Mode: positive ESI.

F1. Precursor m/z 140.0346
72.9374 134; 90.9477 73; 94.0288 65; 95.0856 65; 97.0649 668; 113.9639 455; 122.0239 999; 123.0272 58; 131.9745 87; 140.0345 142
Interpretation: Likely formula C6H5NO3 ([M+H]+, ion C6H6NO3+). Much of the strong signal is not assigned to this ion. Retention time: 76 s.

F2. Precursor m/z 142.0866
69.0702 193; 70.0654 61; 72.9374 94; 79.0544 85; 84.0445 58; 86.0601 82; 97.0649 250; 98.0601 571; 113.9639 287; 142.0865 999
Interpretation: Ion formula probably C7H12NO2+. Retention time: 23 s.
Annotated peaks: 69.0702: C5H9+ loss of C2H3NO2; 70.0654: C4H8N+ loss of C3H4O2; 79.0544: C6H7+ loss of CH5NO2; 84.0445: C4H6NO+ loss of C3H6O; 86.0601: C4H8NO+ loss of C3H4O; 97.0649: C6H9O+ loss of CH3NO; 98.0601: C5H8NO+ loss of C2H4O; 142.0865: C7H12NO2+ (precursor)

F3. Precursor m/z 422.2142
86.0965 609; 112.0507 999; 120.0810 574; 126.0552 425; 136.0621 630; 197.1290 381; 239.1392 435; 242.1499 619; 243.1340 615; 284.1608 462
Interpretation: Neutral losses: C6H12O6 to 242.1499. By mass alone: 136.0621 C5H6N5+, 126.0552 C6H8NO2+, 120.0810 C8H10N+, 112.0507 C4H6N3O+, 86.0965 C5H12N+. Formula: undetermined. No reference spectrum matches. Retention time: 58 s.

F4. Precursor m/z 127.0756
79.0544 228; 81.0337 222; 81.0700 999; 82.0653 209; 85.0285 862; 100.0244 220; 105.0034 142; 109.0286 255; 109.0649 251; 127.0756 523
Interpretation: Likely formula C7H10O2 ([M+H]+, ion C7H11O2+). Retention time: 40 s.
Ranked candidates for C7H10O2 [M+H]+: 8% 2-oxohept-3-enal, CCCC=CC(=O)C=O; 6% 5-propylfuran-3-one, CCCC1=CC(=O)CO1; 4% 2-propylbut-2-enedial, CCCC(C=O)=CC=O; 4% 4-oxohept-2-enal, CCCC(=O)C=CC=O; 78% something else
Annotated peaks: 79.0544: C6H7+ loss of CH4O2; 81.0337: C5H5O+ loss of C2H6O; 81.0700: C6H9+ loss of CH2O2; 85.0285: C4H5O2+ loss of C3H6; 109.0649: C7H9O+ loss of H2O; 127.0756: C7H11O2+ (precursor)

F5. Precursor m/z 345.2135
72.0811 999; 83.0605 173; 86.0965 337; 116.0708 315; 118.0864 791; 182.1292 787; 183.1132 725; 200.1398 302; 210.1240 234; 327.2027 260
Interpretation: [M+H]+ of C15H28N4O5; a weak lead is Gln-Val-Val, CC(C)C(NC(=O)C(NC(=O)C(N)CCC(N)=O)C(C)C)C(=O)O or something close to it. Retention time: 44 s.
Ranked candidates for C15H28N4O5 [M+H]+: 39% Gln-Val-Val, CC(C)C(NC(=O)C(NC(=O)C(N)CCC(N)=O)C(C)C)C(=O)O; 61% something else
Annotated peaks: 72.0811: C4H10N+; 83.0605: C4H7N2+; 86.0965: C5H12N+; 116.0708: C5H10NO2+; 118.0864: C5H12NO2+; 182.1292: C9H16N3O+ loss of C6H13NO4; 183.1132: C9H15N2O2+ loss of C6H14N2O3; 200.1398: C9H18N3O2+ loss of C6H11NO3; 210.1240: C10H16N3O2+ loss of C5H13NO3; 327.2027: C15H27N4O4+ loss of H2O

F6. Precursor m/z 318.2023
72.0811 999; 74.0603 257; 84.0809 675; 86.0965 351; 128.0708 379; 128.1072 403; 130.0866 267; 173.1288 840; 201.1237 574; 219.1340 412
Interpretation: [M+H]+ of C14H27N3O5; a weak lead is Val-Thr-Val, CC(C)C(N)C(=O)NC(C(=O)NC(C(=O)O)C(C)C)C(C)O or something close to it. Retention time: 80 s.
Ranked candidates for C14H27N3O5 [M+H]+: 40% Val-Thr-Val, CC(C)C(N)C(=O)NC(C(=O)NC(C(=O)O)C(C)C)C(C)O; 60% something else
Annotated peaks: 72.0811: C4H10N+; 74.0603: C3H8NO+; 84.0809: C5H10N+; 86.0965: C5H12N+; 128.0708: C6H10NO2+ loss of C8H18N2O3; 128.1072: C7H14NO+ loss of C7H14N2O4; 130.0866: C6H12NO2+ loss of C8H16N2O3; 173.1288: C8H17N2O2+ loss of C6H11NO3; 201.1237: C9H17N2O3+ loss of C5H11NO2; 219.1340: C9H19N2O4+ loss of C5H9NO

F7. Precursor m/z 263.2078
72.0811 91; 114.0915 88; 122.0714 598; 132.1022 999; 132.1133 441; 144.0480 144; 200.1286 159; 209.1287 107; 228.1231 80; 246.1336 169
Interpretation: Ion formula probably C11H27N4O3+. This ion alone may not settle the call. Retention time: 17 s.
Annotated peaks: 72.0811: C4H10N+ loss of C7H17N3O3; 114.0915: C6H12NO+ loss of C5H15N3O2; 122.0714: C6H8N3+ loss of C5H19NO3; 132.1022: C6H14NO2+ loss of C5H13N3O; 132.1133: C5H14N3O+ loss of C6H13NO2

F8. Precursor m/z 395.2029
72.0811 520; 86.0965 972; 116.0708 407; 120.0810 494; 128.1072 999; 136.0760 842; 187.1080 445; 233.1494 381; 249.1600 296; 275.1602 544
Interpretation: Ion formula probably C16H31N2O9+. Retention time: 83 s.
Annotated peaks: 72.0811: C4H10N+; 86.0965: C5H12N+; 116.0708: C5H10NO2+; 120.0810: C8H10N+; 128.1072: C7H14NO+; 136.0760: C8H10NO+; 187.1080: C8H15N2O3+; 233.1494: C10H21N2O4+ loss of C6H10O5; 249.1600: C14H21N2O2+ loss of C2H10O7; 275.1602: C12H23N2O5+ loss of C4H8O4

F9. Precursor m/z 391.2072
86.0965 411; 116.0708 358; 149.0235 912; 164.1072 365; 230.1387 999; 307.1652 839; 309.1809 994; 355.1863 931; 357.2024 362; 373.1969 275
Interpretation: Ion formula probably C17H31N2O8+. The call may need more than this one scan. Retention time: 53 s.
Annotated peaks: 86.0965: C5H12N+; 116.0708: C5H10NO2+; 149.0235: C8H5O3+; 164.1072: C10H14NO+; 230.1387: C11H20NO4+ loss of C6H11NO4; 307.1652: C16H23N2O4+ loss of CH8O4; 309.1809: C16H25N2O4+ loss of CH6O4; 355.1863: C17H27N2O6+ loss of 2 H2O; 373.1969: C17H29N2O7+ loss of H2O

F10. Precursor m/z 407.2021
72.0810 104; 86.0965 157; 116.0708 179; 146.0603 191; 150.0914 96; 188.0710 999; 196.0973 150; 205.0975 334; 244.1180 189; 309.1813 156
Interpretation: By mass alone: 150.0914 C9H12NO+, 116.0708 C5H10NO2+, 86.0965 C5H12N+, 72.0810 C4H10N+. Formula: undetermined. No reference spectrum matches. Retention time: 65 s.

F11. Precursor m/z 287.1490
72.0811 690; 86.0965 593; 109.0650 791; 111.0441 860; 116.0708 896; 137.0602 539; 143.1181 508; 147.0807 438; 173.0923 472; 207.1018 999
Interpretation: By mass alone: 143.1181 C7H15N2O+, 137.0602 C8H9O2+, 116.0708 C5H10NO2+, 111.0441 C6H7O2+, 109.0650 C7H9O+, 86.0965 C5H12N+, 72.0811 C4H10N+. Formula: undetermined. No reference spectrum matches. Retention time: 71 s.

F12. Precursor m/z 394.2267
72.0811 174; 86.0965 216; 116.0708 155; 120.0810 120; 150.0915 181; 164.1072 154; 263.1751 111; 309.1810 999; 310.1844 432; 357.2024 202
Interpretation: By mass alone: 164.1072 C10H14NO+, 150.0915 C9H12NO+, 120.0810 C8H10N+, 116.0708 C5H10NO2+, 86.0965 C5H12N+, 72.0811 C4H10N+. Formula: undetermined. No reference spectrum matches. Retention time: 61 s.

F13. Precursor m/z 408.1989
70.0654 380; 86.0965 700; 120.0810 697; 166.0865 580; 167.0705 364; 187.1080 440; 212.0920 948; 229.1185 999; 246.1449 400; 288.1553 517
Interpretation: Likely formula C16H29N3O9 ([M+H]+, ion C16H30N3O9+). Retention time: 49 s.
Annotated peaks: 70.0654: C4H8N+; 86.0965: C5H12N+; 120.0810: C8H10N+; 166.0865: C9H12NO2+; 167.0705: C9H11O3+; 187.1080: C8H15N2O3+; 212.0920: C10H14NO4+ loss of C6H16N2O5; 229.1185: C10H17N2O4+ loss of C6H13NO5; 246.1449: C10H20N3O4+ loss of C6H10O5; 288.1553: C12H22N3O5+ loss of C4H8O4

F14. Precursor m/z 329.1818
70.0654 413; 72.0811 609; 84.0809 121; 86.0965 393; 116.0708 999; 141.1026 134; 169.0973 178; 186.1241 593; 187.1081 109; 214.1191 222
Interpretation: [M+H]+ of C14H24N4O5; a weak lead is Asn-Val-Pro, CC(C)C(NC(=O)C(N)CC(N)=O)C(=O)N1CCCC1C(=O)O or something close to it. Likely class: Carboxylic acids and derivatives. Retention time: 62 s.
Ranked candidates for C14H24N4O5 [M+H]+: 67% Asn-Val-Pro, CC(C)C(NC(=O)C(N)CC(N)=O)C(=O)N1CCCC1C(=O)O; 33% something else
Annotated peaks: 70.0654: C4H8N+; 72.0811: C4H10N+; 84.0809: C5H10N+; 86.0965: C5H12N+; 116.0708: C5H10NO2+; 141.1026: C7H13N2O+ loss of C7H12N2O4; 169.0973: C8H13N2O2+ loss of C6H12N2O3; 186.1241: C8H16N3O2+ loss of C6H9NO3; 187.1081: C8H15N2O3+ loss of C6H10N2O2; 214.1191: C9H16N3O3+ loss of C5H9NO2

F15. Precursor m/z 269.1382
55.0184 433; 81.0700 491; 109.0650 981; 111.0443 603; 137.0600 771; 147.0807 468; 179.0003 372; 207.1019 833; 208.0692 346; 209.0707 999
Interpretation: By mass alone: 111.0443 C6H7O2+, 109.0650 C7H9O+, 81.0700 C6H9+, 55.0184 C3H3O+. Formula: undetermined. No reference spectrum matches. Retention time: 71 s.

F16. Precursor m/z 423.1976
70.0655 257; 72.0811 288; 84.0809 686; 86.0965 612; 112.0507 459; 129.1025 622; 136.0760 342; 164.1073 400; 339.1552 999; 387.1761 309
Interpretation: Neutral losses: 2 H2O to 387.1761. Formula candidates: C17H31N2O10+ (score 0.85, explains 87%). Top candidate: [M+H]+ of C17H30N2O10. If C17H31N2O10+: fragment formulas: 387.1761 C17H27N2O8+, 339.1552 C16H23N2O6+, 164.1073 C10H14NO+, 136.0760 C8H10NO+, 129.1025 C6H13N2O+, 86.0965 C5H12N+, 84.0809 C5H10N+, 72.0811 C4H10N+, 70.0655 C4H8N+. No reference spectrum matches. Retention time: 26 s.

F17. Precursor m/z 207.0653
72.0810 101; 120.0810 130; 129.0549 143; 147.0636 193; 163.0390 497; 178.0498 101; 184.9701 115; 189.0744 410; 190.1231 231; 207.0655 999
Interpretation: By mass alone: 129.0549 C6H9O3+, 72.0810 C4H10N+. Formula: undetermined. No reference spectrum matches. Retention time: 69 s.

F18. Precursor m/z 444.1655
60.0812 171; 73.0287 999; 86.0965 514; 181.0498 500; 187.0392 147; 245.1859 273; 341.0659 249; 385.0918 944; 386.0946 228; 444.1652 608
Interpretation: Likely formula C23H26NO8 ([M]+, ion C23H26NO8+). Retention time: 102 s.
Ranked candidates for C23H26NO8 [M]+: 6% C[N+](C)(C)CCOC(=O)C1C(C(=O)O)=Cc2cc(O)c(O)cc2C1c1ccc(O)c(O)c1 (in silico); 5% C[N+](C)(C)CCOC(=O)C1C(=Cc2ccc(O)c(O)c2)C(=O)OC1c1ccc(O)c(O)c1 (in silico); 3% C[N+](C)(C)CCOC(=O)C1c2c(C=CC(=O)O)ccc(O)c2OC1c1ccc(O)c(O)c1 (in silico); 86% something else
Annotated peaks: 60.0812: C3H10N+; 73.0287: C3H5O2+; 86.0965: C5H12N+; 181.0498: C9H9O4+; 187.0392: C11H7O3+; 341.0659: C18H13O7+ loss of C5H13NO; 385.0918: C20H17O8+ loss of C3H9N; 444.1652: C23H26NO8+ (precursor)

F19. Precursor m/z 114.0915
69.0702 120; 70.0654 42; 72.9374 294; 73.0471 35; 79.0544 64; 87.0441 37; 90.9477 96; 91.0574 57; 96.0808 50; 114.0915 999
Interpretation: Likely formula C6H11NO ([M+H]+, ion C6H12NO+). Retention time: 106 s.

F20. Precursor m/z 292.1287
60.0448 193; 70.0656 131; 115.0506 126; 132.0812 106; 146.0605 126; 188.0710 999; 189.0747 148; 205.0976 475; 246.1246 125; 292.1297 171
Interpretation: Likely NC(CO)C(=O)NC(Cc1c[nH]c2ccccc12)C(=O)O or a close isomer (C14H17N3O4, [M+H]+). Likely class: Carboxylic acids and derivatives. Retention time: 100 s.
Ranked candidates for C14H17N3O4 [M+H]+: 71% NC(CO)C(=O)NC(Cc1c[nH]c2ccccc12)C(=O)O; 29% something else
Annotated peaks: 60.0448: C2H6NO+; 70.0656: C4H8N+; 115.0506: C4H7N2O2+ loss of C10H11NO2; 132.0812: C9H10N+ loss of C5H8N2O4; 146.0605: C9H8NO+ loss of C5H10N2O3; 188.0710: C11H10NO2+ loss of C3H8N2O2; 205.0976: C11H13N2O2+ loss of C3H5NO2; 246.1246: C13H16N3O2+ loss of CH2O2; 292.1297: C14H18N3O4+ (precursor)

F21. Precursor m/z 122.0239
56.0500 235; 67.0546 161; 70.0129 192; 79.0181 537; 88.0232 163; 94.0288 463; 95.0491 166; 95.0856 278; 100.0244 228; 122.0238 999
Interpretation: Ion formula probably C6H4NO2+. Retention time: 73 s.

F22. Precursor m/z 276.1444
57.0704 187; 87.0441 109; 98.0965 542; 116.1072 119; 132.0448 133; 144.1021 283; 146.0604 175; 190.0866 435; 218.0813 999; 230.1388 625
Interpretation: Likely formula C12H21NO6 ([M+H]+, ion C12H22NO6+). Likely class: Carboxylic acids and derivatives. Retention time: 80 s.
Annotated peaks: 57.0704: C4H9+; 87.0441: C4H7O2+ loss of C8H15NO4; 98.0965: C6H12N+ loss of C6H10O6; 116.1072: C6H14NO+ loss of C6H8O5; 132.0448: C8H6NO+ loss of C4H16O5; 144.1021: C7H14NO2+ loss of C5H8O4; 146.0604: C9H8NO+ loss of C3H14O5; 190.0866: C11H12NO2+ loss of CH10O4; 230.1388: C11H20NO4+ loss of CH2O2

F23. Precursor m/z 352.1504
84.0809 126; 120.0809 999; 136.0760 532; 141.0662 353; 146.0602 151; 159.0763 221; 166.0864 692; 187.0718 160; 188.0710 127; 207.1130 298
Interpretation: Likely Glu-Gly-Phe, NC(CCC(=O)O)C(=O)NCC(=O)NC(Cc1ccccc1)C(=O)O or a close isomer (C16H21N3O6, [M+H]+). Retention time: 98 s.
Ranked candidates for C16H21N3O6 [M+H]+: 73% Glu-Gly-Phe, NC(CCC(=O)O)C(=O)NCC(=O)NC(Cc1ccccc1)C(=O)O; 27% something else
Annotated peaks: 84.0809: C5H10N+; 120.0809: C8H10N+; 136.0760: C8H10NO+; 141.0662: C6H9N2O2+; 146.0602: C9H8NO+; 159.0763: C6H11N2O3+ loss of C10H11NO3; 166.0864: C9H12NO2+ loss of C7H10N2O4; 187.0718: C7H11N2O4+ loss of C9H11NO2; 188.0710: C11H10NO2+ loss of C5H12N2O4; 207.1130: C11H15N2O2+ loss of C5H7NO4

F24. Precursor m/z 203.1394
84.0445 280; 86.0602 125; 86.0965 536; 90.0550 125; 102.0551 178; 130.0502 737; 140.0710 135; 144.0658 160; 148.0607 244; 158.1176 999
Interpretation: Likely formula C9H18N2O3 ([M+H]+, ion C9H19N2O3+). Likely class: Carboxylic acids and derivatives. Retention time: 26 s.
Annotated peaks: 84.0445: C4H6NO+ loss of C5H13NO2; 86.0602: C4H8NO+ loss of C5H11NO2; 86.0965: C5H12N+ loss of C4H7NO3; 90.0550: C3H8NO2+ loss of C6H11NO; 102.0551: C4H8NO2+ loss of C5H11NO; 130.0502: C5H8NO3+ loss of C4H11N; 140.0710: C7H10NO2+ loss of C2H9NO; 144.0658: C6H10NO3+ loss of C3H9N; 158.1176: C8H16NO2+ loss of CH3NO

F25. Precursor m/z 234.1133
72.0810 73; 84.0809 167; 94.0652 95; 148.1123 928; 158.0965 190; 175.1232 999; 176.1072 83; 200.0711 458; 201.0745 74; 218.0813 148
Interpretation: Neutral losses: C3H2O3 to 148.1123. By mass alone: 158.0965 C11H12N+, 148.1123 C10H14N+, 94.0652 C6H8N+, 84.0809 C5H10N+, 72.0810 C4H10N+. Formula: undetermined. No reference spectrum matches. Retention time: 50 s.

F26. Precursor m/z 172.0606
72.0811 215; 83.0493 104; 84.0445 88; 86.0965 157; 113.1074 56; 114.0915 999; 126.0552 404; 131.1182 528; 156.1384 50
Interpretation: Ion formula probably C7H10NO4+. Much of the strong signal is not assigned to this ion. Retention time: 27 s.

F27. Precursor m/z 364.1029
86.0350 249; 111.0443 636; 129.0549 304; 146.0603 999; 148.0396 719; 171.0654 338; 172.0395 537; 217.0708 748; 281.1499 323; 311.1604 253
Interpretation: Likely formula C17H17NO8 ([M+H]+, ion C17H18NO8+). Retention time: 38 s.
Annotated peaks: 111.0443: C6H7O2+; 129.0549: C6H9O3+; 146.0603: C9H8NO+; 148.0396: C8H6NO2+; 171.0654: C8H11O4+ loss of C9H7NO4; 172.0395: C10H6NO2+ loss of C7H12O6; 217.0708: C9H13O6+ loss of C8H5NO2

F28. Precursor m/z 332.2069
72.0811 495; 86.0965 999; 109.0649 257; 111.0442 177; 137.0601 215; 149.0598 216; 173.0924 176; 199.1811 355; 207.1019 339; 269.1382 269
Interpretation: Ion formula probably C16H30NO6+. Retention time: 75 s.
Annotated peaks: 72.0811: C4H10N+; 86.0965: C5H12N+; 109.0649: C7H9O+; 111.0442: C6H7O2+; 137.0601: C8H9O2+ loss of C8H21NO4; 149.0598: C9H9O2+ loss of C7H21NO4; 269.1382: C14H21O5+ loss of C2H9NO

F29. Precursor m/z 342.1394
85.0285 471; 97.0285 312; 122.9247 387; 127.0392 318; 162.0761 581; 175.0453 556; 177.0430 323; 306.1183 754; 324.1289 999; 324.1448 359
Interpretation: Ion formula probably C12H24NO10+. Retention time: 16 s.
Ranked candidates for C12H23NO10 [M+H]+: 5% lactosamine, NC(C=O)C(O)C(O)C(CO)OC1OC(CO)C(O)C(O)C1O; 4% Trehalosamine, NC1C(OC2OC(CO)C(O)C(O)C2O)OC(CO)C(O)C1O; 4% NC(C=O)C(O)C(OC1OC(CO)C(O)C(O)C1O)C(O)CO; 87% something else
Annotated peaks: 85.0285: C4H5O2+; 97.0285: C5H5O2+; 127.0392: C6H7O3+; 162.0761: C6H12NO4+ loss of C6H12O6; 177.0430: C9H7NO3+•; 306.1183: C12H20NO8+ loss of 2 H2O; 324.1289: C12H22NO9+ loss of H2O

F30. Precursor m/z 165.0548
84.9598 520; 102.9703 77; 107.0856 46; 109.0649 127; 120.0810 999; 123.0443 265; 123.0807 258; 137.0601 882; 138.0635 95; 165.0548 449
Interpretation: Neutral losses: CO to 137.0601, C2H2O to 123.0443. By mass alone: 137.0601 C8H9O2+, 123.0443 C7H7O2+, 109.0649 C7H9O+. Formula: undetermined. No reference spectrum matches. Retention time: 84 s.

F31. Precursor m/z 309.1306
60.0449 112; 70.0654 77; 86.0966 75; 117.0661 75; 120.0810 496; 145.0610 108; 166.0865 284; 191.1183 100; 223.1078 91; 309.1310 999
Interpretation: Formula candidates: C12H17N6O4+ (score 0.58, explains 90%); C12H25N2O3S2+ (score 0.42, explains 85%). Top candidate: [M+H]+ of C12H16N6O4. If C12H17N6O4+: assigned ions: 166.0865 C9H12NO2+, 145.0610 C5H9N2O3+, 120.0810 C8H10N+, 117.0661 C4H9N2O2+, 86.0966 C5H12N+, 70.0654 C4H8N+, 60.0449 C2H6NO+. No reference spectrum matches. Retention time: 69 s.

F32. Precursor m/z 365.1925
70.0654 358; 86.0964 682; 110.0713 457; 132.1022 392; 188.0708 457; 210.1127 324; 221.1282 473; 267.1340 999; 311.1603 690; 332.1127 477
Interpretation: Neutral losses: 3 H2O to 311.1603. By mass alone: 132.1022 C6H14NO2+, 110.0713 C5H8N3+, 86.0964 C5H12N+, 70.0654 C4H8N+. Formula: undetermined. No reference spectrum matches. Retention time: 46 s.

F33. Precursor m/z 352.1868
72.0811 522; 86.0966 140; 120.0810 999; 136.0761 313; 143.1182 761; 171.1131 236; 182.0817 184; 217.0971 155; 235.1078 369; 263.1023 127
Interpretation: [M+H]+ of C17H25N3O5; a weak lead is Val-Ala-Tyr, CC(NC(=O)C(N)C(C)C)C(=O)NC(Cc1ccc(O)cc1)C(=O)O or something close to it. Retention time: 76 s.
Ranked candidates for C17H25N3O5 [M+H]+: 35% Val-Ala-Tyr, CC(NC(=O)C(N)C(C)C)C(=O)NC(Cc1ccc(O)cc1)C(=O)O; 3% Ala-Val-Tyr, CC(N)C(=O)NC(C(=O)NC(Cc1ccc(O)cc1)C(=O)O)C(C)C; 62% something else
Annotated peaks: 72.0811: C4H10N+; 86.0966: C5H12N+; 120.0810: C8H10N+; 136.0761: C8H10NO+; 143.1182: C7H15N2O+; 171.1131: C8H15N2O2+ loss of C9H11NO3; 182.0817: C9H12NO3+ loss of C8H14N2O2; 217.0971: C12H13N2O2+ loss of C5H13NO3; 235.1078: C12H15N2O3+ loss of C5H11NO2; 263.1023: C13H15N2O4+ loss of C4H11NO

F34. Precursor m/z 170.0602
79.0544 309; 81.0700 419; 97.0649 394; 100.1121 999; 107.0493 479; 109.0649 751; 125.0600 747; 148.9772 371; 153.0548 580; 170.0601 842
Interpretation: The ion is C11H8NO+. This ion alone may not settle the call. Much of the strong signal is not assigned to this ion. Retention time: 62 s.

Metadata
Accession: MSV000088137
